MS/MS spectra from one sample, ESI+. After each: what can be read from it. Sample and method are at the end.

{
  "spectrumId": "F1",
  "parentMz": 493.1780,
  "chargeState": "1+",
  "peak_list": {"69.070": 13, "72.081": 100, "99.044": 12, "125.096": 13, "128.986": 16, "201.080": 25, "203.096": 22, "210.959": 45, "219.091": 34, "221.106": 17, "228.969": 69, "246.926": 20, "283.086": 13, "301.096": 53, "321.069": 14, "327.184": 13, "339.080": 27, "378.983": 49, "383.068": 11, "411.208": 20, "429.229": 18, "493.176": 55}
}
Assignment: Fragments with one fitting formula: 125.096 C8H13O+, 99.044 C5H7O2+, 72.081 C4H10N+, 69.070 C5H9+. No formula scored well. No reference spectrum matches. tR 211 s.

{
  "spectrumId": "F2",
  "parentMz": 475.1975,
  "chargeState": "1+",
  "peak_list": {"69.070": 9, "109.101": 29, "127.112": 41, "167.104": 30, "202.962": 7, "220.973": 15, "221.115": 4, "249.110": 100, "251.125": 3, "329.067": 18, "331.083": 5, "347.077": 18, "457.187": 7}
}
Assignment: Best ion formula, uncertain: C20H36NaO9S+. (p = 0.76). tR 212 s.
Peak assignments: m/z 69.070 C5H9+ | m/z 109.101 C8H13+ | m/z 127.112 C8H15O+ | m/z 167.104 C8H16NaO2+ | m/z 202.962 C4H4NaO6S+ | m/z 220.973 C4H6NaO7S+ | m/z 249.110 C12H18NaO4+ | m/z 329.067 C12H18NaO7S+ | m/z 331.083 C12H20NaO7S+ | m/z 347.077 C12H20NaO8S+ | m/z 457.187 C20H34NaO8S+

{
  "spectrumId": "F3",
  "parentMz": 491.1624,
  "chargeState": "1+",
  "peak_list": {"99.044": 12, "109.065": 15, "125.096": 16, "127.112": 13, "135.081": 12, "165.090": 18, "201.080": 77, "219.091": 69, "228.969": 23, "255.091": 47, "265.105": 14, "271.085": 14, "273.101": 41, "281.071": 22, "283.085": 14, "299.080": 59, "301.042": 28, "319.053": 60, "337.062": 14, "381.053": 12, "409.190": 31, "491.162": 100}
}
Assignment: Fragments with one fitting formula: 135.081 C9H11O+, 127.112 C8H15O+, 125.096 C8H13O+, 109.065 C7H9O+, 99.044 C5H7O2+. No formula scored well. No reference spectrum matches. tR 213 s.

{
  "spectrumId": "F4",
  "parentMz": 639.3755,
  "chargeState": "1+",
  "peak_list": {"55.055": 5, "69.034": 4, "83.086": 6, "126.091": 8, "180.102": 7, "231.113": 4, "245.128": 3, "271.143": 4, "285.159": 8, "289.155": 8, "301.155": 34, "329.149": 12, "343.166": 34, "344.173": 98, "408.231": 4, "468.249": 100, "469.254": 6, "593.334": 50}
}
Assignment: Best ion formula, uncertain: C35H51N4O7+. Class: Tetrapyrroles and derivatives. (p = 0.77). tR 213 s.
Peak assignments: m/z 55.055 C4H7+ | m/z 83.086 C6H11+ | m/z 126.091 C7H12NO+ | m/z 180.102 C10H14NO2+ | m/z 285.159 C17H21N2O2+ | m/z 289.155 C16H21N2O3+ | m/z 301.155 C17H21N2O3+ | m/z 329.149 C18H21N2O4+ | m/z 343.166 C19H23N2O4+ | m/z 344.173 C19H24N2O4+• | m/z 468.249 C26H34N3O5+ | m/z 593.334 C33H45N4O6+

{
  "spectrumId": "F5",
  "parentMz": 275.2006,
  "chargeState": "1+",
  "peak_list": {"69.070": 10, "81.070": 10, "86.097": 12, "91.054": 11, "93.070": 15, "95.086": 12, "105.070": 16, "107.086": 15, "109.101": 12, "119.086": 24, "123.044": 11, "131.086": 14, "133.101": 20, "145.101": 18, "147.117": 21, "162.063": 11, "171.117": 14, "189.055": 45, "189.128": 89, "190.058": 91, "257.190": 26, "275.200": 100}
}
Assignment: Losses from the precursor: H2O to 257.190. Fragments with one fitting formula: 171.117 C13H15+, 147.117 C11H15+, 145.101 C11H13+, 133.101 C10H13+, 131.086 C10H11+, 123.044 C7H7O2+, 119.086 C9H11+, 109.101 C8H13+, 107.086 C8H11+, 105.070 C8H9+, 95.086 C7H11+, 93.070 C7H9+, 91.054 C7H7+, 86.097 C5H12N+, 81.070 C6H9+, 69.070 C5H9+. No formula scored well. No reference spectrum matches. tR 214 s.

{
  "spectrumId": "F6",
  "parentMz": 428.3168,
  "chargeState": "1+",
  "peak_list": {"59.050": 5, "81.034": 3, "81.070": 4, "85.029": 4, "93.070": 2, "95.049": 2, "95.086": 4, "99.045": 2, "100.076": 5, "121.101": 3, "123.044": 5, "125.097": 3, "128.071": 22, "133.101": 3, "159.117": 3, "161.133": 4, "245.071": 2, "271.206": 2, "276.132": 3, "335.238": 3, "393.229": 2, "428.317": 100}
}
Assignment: Best ion formula, uncertain: C27H42NO3+. A better scan would help confirm this. (p = 0.84). tR 219 s.
Peak assignments: m/z 59.050 C3H7O+ | m/z 81.034 C5H5O+ | m/z 81.070 C6H9+ | m/z 85.029 C4H5O2+ | m/z 93.070 C7H9+ | m/z 95.049 C6H7O+ | m/z 95.086 C7H11+ | m/z 99.045 C5H7O2+ | m/z 100.076 C5H10NO+ | m/z 121.101 C9H13+ | m/z 123.044 C7H7O2+ | m/z 125.097 C8H13O+ | m/z 128.071 C6H10NO2+ | m/z 133.101 C10H13+ | m/z 159.117 C12H15+ | m/z 161.133 C12H17+ | m/z 271.206 C19H27O+ | m/z 335.238 C24H31O+ | m/z 428.317 C27H42NO3+ (precursor)

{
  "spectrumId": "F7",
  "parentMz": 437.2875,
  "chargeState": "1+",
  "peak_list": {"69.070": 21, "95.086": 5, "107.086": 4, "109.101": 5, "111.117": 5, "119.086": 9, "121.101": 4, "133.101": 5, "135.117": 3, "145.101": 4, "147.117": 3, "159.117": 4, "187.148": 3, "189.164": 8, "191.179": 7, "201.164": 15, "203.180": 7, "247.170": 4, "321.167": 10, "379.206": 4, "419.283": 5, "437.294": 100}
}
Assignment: Fragments with one fitting formula: 159.117 C12H15+, 147.117 C11H15+, 145.101 C11H13+, 135.117 C10H15+, 133.101 C10H13+, 121.101 C9H13+, 119.086 C9H11+, 111.117 C8H15+, 109.101 C8H13+, 107.086 C8H11+, 95.086 C7H11+, 69.070 C5H9+. No formula scored well. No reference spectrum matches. tR 220 s.

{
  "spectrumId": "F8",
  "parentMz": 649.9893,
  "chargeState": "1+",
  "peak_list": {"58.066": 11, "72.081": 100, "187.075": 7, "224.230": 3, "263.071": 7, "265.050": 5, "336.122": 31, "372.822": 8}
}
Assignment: Fragments with one fitting formula: 72.081 C4H10N+, 58.066 C3H8N+. No formula scored well. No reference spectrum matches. tR 221 s.

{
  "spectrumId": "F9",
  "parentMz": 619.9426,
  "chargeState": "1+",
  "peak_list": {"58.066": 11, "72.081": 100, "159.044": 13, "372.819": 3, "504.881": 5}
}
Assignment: Fragments with one fitting formula: 72.081 C4H10N+, 58.066 C3H8N+. No formula scored well. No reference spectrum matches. tR 224 s.

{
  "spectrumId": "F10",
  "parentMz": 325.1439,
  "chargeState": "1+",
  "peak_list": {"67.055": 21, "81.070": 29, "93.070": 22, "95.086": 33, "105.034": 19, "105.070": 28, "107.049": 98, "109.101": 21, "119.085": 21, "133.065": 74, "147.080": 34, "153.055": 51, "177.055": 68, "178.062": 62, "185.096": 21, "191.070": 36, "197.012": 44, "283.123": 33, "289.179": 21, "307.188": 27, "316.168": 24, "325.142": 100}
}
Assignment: Best ion formula, uncertain: C20H21O4+. (p = 0.81). tR 225 s.
Peak assignments: m/z 67.055 C5H7+ | m/z 81.070 C6H9+ | m/z 93.070 C7H9+ | m/z 95.086 C7H11+ | m/z 105.034 C7H5O+ | m/z 105.070 C8H9+ | m/z 107.049 C7H7O+ | m/z 109.101 C8H13+ | m/z 119.085 C9H11+ | m/z 133.065 C9H9O+ | m/z 147.080 C10H11O+ | m/z 153.055 C8H9O3+ | m/z 177.055 C10H9O3+ | m/z 178.062 C10H10O3+• | m/z 185.096 C13H13O+ | m/z 191.070 C11H11O3+ | m/z 325.142 C20H21O4+ (precursor)

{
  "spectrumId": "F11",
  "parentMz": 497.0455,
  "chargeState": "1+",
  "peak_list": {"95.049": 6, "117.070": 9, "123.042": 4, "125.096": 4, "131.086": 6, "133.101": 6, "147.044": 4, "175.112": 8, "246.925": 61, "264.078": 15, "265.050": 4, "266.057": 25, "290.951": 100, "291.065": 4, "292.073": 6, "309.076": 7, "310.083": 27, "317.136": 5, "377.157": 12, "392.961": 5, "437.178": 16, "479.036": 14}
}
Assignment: Losses from the precursor: H2O to 479.036. Fragments with one fitting formula: 133.101 C10H13+, 131.086 C10H11+, 117.070 C9H9+, 95.049 C6H7O+. No formula scored well. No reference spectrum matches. tR 235 s.

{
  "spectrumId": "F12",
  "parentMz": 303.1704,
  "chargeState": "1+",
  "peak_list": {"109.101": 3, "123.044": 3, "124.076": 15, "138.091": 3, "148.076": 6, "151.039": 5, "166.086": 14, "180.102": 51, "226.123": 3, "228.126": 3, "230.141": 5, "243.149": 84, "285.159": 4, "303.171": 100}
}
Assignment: Tentatively CCC1=C(C)C(=O)NC1=Cc1[nH]c(C)c(CCC(=O)O)c1C or a related isomer (C17H22N2O3, [M+H]+). Class: Tetrapyrroles and derivatives. (p = 0.51). tR 237 s.
Candidates for C17H22N2O3 [M+H]+, with the chance of each: CCC1=C(C)C(=O)NC1=Cc1[nH]c(C)c(CCC(=O)O)c1C, p=0.29 | CCC1=C(CC)C(=Cc2[nH]cc(CCC(=O)O)c2C)NC1=O, p=0.05 | CCC1=C(C)C(=O)NC1=Cc1cc(C)c(CCCC(=O)O)[nH]1, p=0.04 | none of these, p=0.62
Peak assignments: m/z 124.076 C7H10NO+ | m/z 148.076 C9H10NO+ | m/z 151.039 C8H7O3+ | m/z 166.086 C9H12NO2+ | m/z 180.102 C10H14NO2+ | m/z 243.149 C15H19N2O+ | m/z 303.171 C17H23N2O3+ (precursor)

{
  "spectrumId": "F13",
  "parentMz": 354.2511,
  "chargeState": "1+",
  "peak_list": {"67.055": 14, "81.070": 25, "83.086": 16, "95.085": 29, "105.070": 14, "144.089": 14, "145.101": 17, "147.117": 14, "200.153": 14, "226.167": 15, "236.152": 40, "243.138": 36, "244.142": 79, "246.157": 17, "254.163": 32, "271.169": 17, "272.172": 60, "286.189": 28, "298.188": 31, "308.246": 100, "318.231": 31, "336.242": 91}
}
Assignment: Best ion formula, uncertain: C24H33O2+. What was isolated is the M+1 isotope of that ion. tR 242 s.

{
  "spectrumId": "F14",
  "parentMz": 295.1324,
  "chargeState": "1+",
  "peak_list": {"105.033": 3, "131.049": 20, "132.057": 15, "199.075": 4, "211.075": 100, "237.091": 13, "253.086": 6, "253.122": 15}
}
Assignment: Losses from the precursor: C2H2O to 253.122. Tentative formulas, best first: C19H19O3+ (score 0.68, explains 97%); C11H23N2O5S+ (score 0.08, explains 97%). Under C19H19O3+: peaks explained: 253.122 C17H17O2+, 253.086 C16H13O3+, 237.091 C16H13O2+, 211.075 C14H11O2+, 131.049 C9H7O+. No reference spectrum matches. tR 249 s.

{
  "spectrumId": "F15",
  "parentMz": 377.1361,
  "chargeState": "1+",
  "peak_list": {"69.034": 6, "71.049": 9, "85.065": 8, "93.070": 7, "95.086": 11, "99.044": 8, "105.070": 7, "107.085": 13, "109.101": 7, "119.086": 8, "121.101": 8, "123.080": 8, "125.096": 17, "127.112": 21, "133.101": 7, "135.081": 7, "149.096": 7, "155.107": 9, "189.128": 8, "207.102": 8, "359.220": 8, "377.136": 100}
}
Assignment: Best ion formula, uncertain: C21H22NaO5+. Another ion of the same compound would help confirm this. (p = 0.88). tR 249 s.
Peak assignments: m/z 69.034 C4H5O+ | m/z 71.049 C4H7O+ | m/z 85.065 C5H9O+ | m/z 93.070 C7H9+ | m/z 95.086 C7H11+ | m/z 99.044 C5H7O2+ | m/z 105.070 C8H9+ | m/z 107.085 C8H11+ | m/z 109.101 C8H13+ | m/z 119.086 C9H11+ | m/z 121.101 C9H13+ | m/z 123.080 C8H11O+ | m/z 125.096 C8H13O+ | m/z 127.112 C8H15O+ | m/z 133.101 C10H13+ | m/z 135.081 C9H11O+ | m/z 149.096 C10H13O+ | m/z 155.107 C9H15O2+ | m/z 189.128 C13H17O+ | m/z 207.102 C12H15O3+ | m/z 377.136 C21H22NaO5+ (precursor)

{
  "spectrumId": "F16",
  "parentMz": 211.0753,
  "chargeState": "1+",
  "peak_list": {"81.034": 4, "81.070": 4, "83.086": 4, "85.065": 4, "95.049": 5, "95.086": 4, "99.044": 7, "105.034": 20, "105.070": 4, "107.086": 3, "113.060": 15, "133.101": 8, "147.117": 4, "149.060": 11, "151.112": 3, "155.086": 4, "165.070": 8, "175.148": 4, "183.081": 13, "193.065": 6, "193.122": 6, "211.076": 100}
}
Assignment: The ion is C14H11O2+. tR 250 s.

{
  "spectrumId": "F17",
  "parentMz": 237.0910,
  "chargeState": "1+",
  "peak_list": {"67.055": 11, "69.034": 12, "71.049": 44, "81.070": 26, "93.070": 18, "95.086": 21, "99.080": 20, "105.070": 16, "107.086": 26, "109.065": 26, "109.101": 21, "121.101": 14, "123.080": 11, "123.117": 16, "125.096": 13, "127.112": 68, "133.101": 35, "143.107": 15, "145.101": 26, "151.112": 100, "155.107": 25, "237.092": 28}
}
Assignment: Fragments with one fitting formula: 143.107 C8H15O2+, 125.096 C8H13O+, 105.070 C8H9+, 99.080 C6H11O+, 95.086 C7H11+, 81.070 C6H9+, 71.049 C4H7O+, 69.034 C4H5O+, 67.055 C5H7+. No formula scored well. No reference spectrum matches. tR 254 s.

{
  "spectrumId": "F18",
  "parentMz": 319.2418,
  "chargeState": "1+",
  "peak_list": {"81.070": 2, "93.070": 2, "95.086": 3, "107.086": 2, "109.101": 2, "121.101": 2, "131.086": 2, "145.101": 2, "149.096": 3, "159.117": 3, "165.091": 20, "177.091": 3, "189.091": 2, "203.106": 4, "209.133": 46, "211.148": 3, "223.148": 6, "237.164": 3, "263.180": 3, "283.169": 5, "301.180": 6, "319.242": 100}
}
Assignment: Fragments with one fitting formula: 159.117 C12H15+, 109.101 C8H13+, 95.086 C7H11+, 93.070 C7H9+. No formula scored well. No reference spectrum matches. tR 255 s.

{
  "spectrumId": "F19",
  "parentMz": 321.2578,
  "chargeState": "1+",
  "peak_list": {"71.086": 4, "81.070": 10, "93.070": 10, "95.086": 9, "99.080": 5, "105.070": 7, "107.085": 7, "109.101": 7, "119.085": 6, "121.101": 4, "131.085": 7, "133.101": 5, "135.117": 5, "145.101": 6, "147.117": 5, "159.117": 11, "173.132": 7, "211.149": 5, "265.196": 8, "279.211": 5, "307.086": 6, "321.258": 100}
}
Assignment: Best ion formula, uncertain: C24H33+. A better scan would help confirm this. (p = 0.85). tR 264 s.
Candidates for C24H36O2 [M+H-2H2O]+, with the chance of each: CC12CCC(O)CC1=CC(O)C1C2CCC2(C)C(C3=CCCC3)CCC12, p=0.26 | CC#CC(C)(O)C1CCC2C3CC=C4CC(O)CCC4(C)C3CCC21C, p=0.05 | CC12CCC(C3=CCCC3)CC1=CC(O)C1C2CCC2(C)C(O)CCC12, p=0.05 | C=CCC1(O)CC2C3CC=C4CC(O)CCC4(C)C3CCC2(C)C1=CC, p=0.03 | none of these, p=0.61
Peak assignments: m/z 71.086 C5H11+ | m/z 81.070 C6H9+ | m/z 93.070 C7H9+ | m/z 95.086 C7H11+ | m/z 105.070 C8H9+ | m/z 107.085 C8H11+ | m/z 109.101 C8H13+ | m/z 119.085 C9H11+ | m/z 121.101 C9H13+ | m/z 131.085 C10H11+ | m/z 133.101 C10H13+ | m/z 135.117 C10H15+ | m/z 145.101 C11H13+ | m/z 147.117 C11H15+ | m/z 159.117 C12H15+ | m/z 173.132 C13H17+ | m/z 211.149 C16H19+ | m/z 265.196 C20H25+ | m/z 279.211 C21H27+ | m/z 321.258 C24H33+ (precursor)

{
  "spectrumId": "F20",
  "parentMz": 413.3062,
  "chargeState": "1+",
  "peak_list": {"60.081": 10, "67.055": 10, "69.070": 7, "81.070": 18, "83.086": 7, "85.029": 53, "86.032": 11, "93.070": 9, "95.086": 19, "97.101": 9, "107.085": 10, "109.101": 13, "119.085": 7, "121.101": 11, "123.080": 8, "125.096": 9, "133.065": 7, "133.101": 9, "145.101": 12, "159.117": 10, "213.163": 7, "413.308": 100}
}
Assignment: The ion is C27H41O3+. Class: Steroids and steroid derivatives. A better scan would help confirm this. (p = 0.91). tR 269 s.
Peak assignments: m/z 67.055 C5H7+ | m/z 69.070 C5H9+ | m/z 81.070 C6H9+ | m/z 83.086 C6H11+ | m/z 85.029 C4H5O2+ | m/z 93.070 C7H9+ | m/z 95.086 C7H11+ | m/z 97.101 C7H13+ | m/z 107.085 C8H11+ | m/z 109.101 C8H13+ | m/z 119.085 C9H11+ | m/z 121.101 C9H13+ | m/z 123.080 C8H11O+ | m/z 125.096 C8H13O+ | m/z 133.065 C9H9O+ | m/z 133.101 C10H13+ | m/z 145.101 C11H13+ | m/z 159.117 C12H15+ | m/z 213.163 C16H21+ | m/z 413.308 C27H41O3+ (precursor)

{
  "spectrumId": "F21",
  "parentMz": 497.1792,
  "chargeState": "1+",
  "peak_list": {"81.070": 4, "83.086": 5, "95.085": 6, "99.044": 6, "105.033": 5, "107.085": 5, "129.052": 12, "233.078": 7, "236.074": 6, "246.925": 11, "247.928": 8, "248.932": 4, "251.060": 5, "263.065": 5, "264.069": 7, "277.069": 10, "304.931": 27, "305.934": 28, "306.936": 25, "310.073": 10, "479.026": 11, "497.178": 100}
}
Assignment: Best ion formula, uncertain: C25H30NaO9+. A better scan would help confirm this. tR 271 s.

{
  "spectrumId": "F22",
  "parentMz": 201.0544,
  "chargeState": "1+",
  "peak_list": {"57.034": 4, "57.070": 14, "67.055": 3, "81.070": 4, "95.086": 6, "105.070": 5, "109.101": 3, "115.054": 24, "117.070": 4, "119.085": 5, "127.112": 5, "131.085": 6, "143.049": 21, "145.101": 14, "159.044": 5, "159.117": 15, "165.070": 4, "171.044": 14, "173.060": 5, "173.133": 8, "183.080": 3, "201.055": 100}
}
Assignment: Likely Piperic Acid, O=C(O)C=CC=Cc1ccc2c(c1)OCO2 (C12H10O4, [M+H-H2O]+). tR 273 s.

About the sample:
Organism or sample type: Homo sapiens
MS platform: Q Exactive
Clinical group: Staphylococcus aureus device infection
Extract: ethanol-water (9:1)
Treatment: bacteriophage therapy with antibiotics
Time: day 9
Method: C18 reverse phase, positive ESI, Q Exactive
Material: feces swab
Title: Bacteriophage
Keywords: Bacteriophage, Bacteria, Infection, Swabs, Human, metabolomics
